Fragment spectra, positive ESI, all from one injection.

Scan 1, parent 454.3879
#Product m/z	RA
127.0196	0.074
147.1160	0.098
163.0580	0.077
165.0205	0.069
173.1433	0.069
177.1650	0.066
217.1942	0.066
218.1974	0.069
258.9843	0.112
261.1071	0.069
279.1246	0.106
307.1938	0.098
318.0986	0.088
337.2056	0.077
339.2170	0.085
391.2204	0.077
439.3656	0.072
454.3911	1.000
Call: Composition C27H52NO4+; not identified further. A better scan would help confirm this. Observed at 542 s.

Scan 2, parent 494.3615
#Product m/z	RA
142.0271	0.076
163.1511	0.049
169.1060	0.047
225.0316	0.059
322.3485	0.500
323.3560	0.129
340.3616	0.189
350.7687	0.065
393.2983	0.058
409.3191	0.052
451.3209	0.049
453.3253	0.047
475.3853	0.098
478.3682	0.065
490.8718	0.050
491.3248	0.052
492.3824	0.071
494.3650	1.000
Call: Composition C25H53NO6P+; not identified further. Observed at 576 s.

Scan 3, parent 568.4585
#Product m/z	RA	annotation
95.0819	0.051
112.0298	0.058
123.1180	0.099	C9H15+
236.1483	0.069	C10H22NO5+
249.1873	0.059	C16H25O2+
311.2942	0.228	C20H39O2+
312.2940	0.082
323.2656	0.053
328.3289	0.090
368.3553	0.748	C23H46NO2+
369.3542	0.220
450.4319	0.060	C29H56NO2+
515.8957	0.058
518.6224	0.053
542.0819	0.050
565.2700	0.071
566.2870	0.077
568.4565	1.000	precursor
Call: Likely formula C33H61NO6 ([M+H]+, ion C33H62NO6+). A better scan would help confirm this. (p = 0.77). Observed at 575 s.
Candidates for C33H61NO6 [M+H]+, with the chance of each: CCCCCCCCCCCCCCCCCC(=O)OCCN1C(C)(C)CC(OC(=O)CCC(=O)O)CC1(C)C (in silico): 0.15; not listed: 0.85

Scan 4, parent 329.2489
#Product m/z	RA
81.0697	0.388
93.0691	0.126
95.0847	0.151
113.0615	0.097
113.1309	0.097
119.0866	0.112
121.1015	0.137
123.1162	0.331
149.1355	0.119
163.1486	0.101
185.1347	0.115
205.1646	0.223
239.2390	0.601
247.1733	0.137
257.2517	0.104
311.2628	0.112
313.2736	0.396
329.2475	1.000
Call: Best ion formula, uncertain: C22H33O2+. Observed at 579 s.

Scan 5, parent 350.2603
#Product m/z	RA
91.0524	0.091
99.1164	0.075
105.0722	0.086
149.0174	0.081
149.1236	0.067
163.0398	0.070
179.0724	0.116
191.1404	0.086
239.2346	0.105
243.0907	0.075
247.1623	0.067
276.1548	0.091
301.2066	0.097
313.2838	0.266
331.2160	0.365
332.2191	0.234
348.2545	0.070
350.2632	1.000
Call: Small ions: 99.1164 C7H15+. Observed at 579 s.

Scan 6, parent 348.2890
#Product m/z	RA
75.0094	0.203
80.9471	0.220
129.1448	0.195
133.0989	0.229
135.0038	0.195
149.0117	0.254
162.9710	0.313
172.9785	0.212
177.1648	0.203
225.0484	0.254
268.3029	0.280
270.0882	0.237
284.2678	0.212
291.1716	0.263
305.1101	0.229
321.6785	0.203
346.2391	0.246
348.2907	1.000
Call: Best ion formula, uncertain: C22H38NO2+. Observed at 553 s.

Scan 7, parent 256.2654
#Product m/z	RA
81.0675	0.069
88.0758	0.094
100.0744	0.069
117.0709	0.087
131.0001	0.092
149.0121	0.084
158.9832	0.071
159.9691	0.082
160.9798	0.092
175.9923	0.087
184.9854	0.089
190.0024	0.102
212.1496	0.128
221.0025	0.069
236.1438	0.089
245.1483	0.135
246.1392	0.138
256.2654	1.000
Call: Best ion formula, uncertain: C16H34NO+. A better scan would help confirm this. Observed at 569 s.

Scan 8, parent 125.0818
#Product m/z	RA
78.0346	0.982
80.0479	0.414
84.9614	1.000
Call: Composition C5H9N4+; not identified further. A better scan would help confirm this. Observed at 558 s.

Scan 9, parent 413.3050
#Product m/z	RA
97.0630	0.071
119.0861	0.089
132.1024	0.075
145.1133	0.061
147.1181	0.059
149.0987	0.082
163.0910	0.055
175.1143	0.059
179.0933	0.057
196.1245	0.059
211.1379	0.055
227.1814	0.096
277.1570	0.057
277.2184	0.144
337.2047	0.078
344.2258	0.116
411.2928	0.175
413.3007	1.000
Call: Best ion formula, uncertain: C27H41O3+. Observed at 538 s.

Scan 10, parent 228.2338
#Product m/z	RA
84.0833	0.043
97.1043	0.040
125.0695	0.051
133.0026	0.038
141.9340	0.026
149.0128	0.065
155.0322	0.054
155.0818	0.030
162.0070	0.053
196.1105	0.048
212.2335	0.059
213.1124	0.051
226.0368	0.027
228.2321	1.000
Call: Composition C14H30NO+; not identified further. A better scan would help confirm this. Observed at 580 s.

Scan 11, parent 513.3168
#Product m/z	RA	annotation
89.0564	0.046
98.9835	0.083	H4O4P+
121.0988	0.050
135.1145	0.043
155.0070	0.056
235.1281	0.052
341.3083	1.000	C21H41O3+
342.3175	0.100
388.7660	0.048
439.1560	0.043
465.1781	0.046
477.3000	0.129	C24H46O7P+ loss of 2 H2O
480.2791	0.109
495.2998	0.040
510.2814	0.066
510.4036	0.145
511.2210	0.044
511.3249	0.057
Call: A weak lead: LPG 18:0, C24H49O9P, [M+H]+. (p = 0.60). Observed at 536 s.

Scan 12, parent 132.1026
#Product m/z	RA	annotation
86.0961	0.746	C5H12N+ loss of CH2O2
87.1012	0.033
93.0219	0.026
97.0034	0.028
98.0062	0.022
111.0232	0.025
112.0278	0.021
113.9637	0.026
116.0732	0.031
117.0139	0.025
132.1033	1.000	precursor
Call: Tentatively Leucine, CC(C)CC(N)C(=O)O or a related isomer (C6H13NO2, [M+H]+). Likely class: Carboxylic acids and derivatives. A better scan would help confirm this. (p = 0.57). Observed at 529 s.
Candidates for C6H13NO2 [M+H]+, with the chance of each: Leucine, CC(C)CC(N)C(=O)O: 0.57; Isoleucine, CCC(C)C(N)C(=O)O: 0.06; not listed: 0.37

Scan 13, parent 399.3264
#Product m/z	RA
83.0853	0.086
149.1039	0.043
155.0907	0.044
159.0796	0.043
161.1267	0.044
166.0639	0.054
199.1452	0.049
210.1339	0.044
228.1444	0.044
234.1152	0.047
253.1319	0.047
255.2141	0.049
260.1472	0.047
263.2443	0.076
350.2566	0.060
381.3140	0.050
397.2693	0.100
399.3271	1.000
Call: Best ion formula, uncertain: C27H43O2+. A better scan would help confirm this. Observed at 573 s.

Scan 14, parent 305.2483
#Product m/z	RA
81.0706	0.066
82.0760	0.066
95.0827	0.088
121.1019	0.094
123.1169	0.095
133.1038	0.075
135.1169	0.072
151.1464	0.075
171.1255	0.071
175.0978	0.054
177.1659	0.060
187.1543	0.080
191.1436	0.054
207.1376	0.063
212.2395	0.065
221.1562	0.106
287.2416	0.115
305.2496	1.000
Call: Best ion formula, uncertain: C20H33O2+. Observed at 585 s.

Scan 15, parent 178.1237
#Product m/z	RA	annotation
91.0540	0.208	C7H7+ loss of C4H9NO
97.9904	0.143
119.0502	0.413	C8H7O+ loss of C3H9N
120.0528	0.120
131.0009	0.085
131.0722	0.085
149.0176	0.093
168.1005	0.073
178.1239	1.000	precursor
Call: Likely formula C11H15NO ([M+H]+, ion C11H16NO+). (p = 0.81). Observed at 555 s.

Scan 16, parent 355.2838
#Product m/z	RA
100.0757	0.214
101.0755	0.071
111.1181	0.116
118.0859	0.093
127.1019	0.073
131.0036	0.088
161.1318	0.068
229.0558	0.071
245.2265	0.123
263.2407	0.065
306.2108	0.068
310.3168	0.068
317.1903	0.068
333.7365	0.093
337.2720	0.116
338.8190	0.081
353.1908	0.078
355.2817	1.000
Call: Best ion formula, uncertain: C21H39O4+. Observed at 552 s.

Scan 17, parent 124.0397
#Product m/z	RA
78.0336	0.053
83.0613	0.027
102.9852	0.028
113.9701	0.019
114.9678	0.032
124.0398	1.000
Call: [M+H]+ of C6H5NO2, probably Picolinic acid, O=C(O)c1ccccn1. Observed at 564 s.

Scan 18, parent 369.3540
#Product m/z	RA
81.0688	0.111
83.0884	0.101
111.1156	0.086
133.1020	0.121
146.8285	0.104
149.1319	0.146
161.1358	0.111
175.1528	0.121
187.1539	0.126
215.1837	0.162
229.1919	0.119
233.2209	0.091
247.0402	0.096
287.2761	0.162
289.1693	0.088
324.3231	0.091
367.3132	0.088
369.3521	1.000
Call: Best ion formula, uncertain: C27H45+. A better scan would help confirm this. Observed at 532 s.

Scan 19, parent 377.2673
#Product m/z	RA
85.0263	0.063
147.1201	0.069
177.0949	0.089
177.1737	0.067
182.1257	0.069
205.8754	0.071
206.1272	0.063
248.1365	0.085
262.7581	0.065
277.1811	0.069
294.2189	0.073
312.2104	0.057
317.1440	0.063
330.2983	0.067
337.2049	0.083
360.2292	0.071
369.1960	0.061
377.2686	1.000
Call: Best ion formula, uncertain: C21H38NaO4+. A better scan would help confirm this. Observed at 549 s.

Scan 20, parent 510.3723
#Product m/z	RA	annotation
129.0544	0.020
133.1002	0.034
135.1188	0.043
137.1348	0.035
142.0268	1.000	C2H9NO4P+
147.1172	0.061	C11H15+
149.1347	0.024
165.1685	0.029
175.1491	0.032
215.1809	0.024
341.3054	0.041
369.3533	0.372	C27H45+
370.3565	0.108
495.3160	0.022
507.3517	0.026
510.3749	0.057	precursor
Call: Likely CC(C)CCCC(C)C1CCC2C3CC=C4CC(OP(=O)(O)OCCN)CCC4(C)C3CCC12C or a close isomer (C29H52NO4P, [M+H]+). Likely class: Steroids and steroid derivatives. (p = 0.75). Observed at 554 s.
Candidates for C29H52NO4P [M+H]+, with the chance of each: CC(C)CCCC(C)C1CCC2C3CC=C4CC(OP(=O)(O)OCCN)CCC4(C)C3CCC12C: 0.35; not listed: 0.65

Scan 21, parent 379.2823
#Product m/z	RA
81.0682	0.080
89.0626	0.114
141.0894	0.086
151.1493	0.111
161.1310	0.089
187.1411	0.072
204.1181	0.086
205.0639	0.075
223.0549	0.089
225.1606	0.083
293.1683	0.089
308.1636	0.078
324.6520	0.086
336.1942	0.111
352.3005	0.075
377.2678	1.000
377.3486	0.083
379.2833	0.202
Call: Best ion formula, uncertain: C23H39O4+. A better scan would help confirm this. Observed at 548 s.

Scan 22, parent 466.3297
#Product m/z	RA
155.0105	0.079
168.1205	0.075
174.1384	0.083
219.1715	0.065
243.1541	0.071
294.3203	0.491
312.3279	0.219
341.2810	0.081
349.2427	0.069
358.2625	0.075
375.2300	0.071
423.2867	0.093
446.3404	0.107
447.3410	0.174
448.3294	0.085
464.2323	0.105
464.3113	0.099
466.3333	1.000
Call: Composition C23H49NO6P+; not identified further. A better scan would help confirm this. Observed at 529 s.

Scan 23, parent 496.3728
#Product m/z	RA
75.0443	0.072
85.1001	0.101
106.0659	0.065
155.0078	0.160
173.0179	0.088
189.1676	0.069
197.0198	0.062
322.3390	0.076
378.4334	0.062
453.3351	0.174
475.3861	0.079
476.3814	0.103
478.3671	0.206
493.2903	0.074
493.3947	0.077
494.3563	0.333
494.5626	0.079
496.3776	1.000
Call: Best ion formula, uncertain: C25H55NO6P+. A better scan would help confirm this. Observed at 572 s.

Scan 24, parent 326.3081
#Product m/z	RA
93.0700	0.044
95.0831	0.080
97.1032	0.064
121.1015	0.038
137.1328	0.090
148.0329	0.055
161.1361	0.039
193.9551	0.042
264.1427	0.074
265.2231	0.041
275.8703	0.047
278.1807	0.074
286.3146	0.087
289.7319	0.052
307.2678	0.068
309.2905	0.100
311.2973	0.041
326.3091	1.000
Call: Composition C20H40NO2+; not identified further. A better scan would help confirm this. Observed at 551 s.

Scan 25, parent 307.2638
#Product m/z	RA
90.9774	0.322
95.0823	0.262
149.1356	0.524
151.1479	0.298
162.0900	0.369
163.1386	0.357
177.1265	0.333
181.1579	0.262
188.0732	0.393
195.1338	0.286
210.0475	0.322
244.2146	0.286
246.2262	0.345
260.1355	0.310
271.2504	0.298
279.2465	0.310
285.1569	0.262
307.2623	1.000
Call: Composition C20H35O2+; not identified further. A better scan would help confirm this. Much of the strong signal is not assigned to this ion. Observed at 570 s.

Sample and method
Organism or sample type: Mus musculus
Acquired on: maXis
Sample: health: NASH, obese, no b or t cells; method: reverse phase C18, ESI positive, maXis Impact HD; extract: ethanol-water (9:1); time: 6 months; strain: C57Bl/6; treatment: high-fat diet; material: feces; antibiotics: none
Project: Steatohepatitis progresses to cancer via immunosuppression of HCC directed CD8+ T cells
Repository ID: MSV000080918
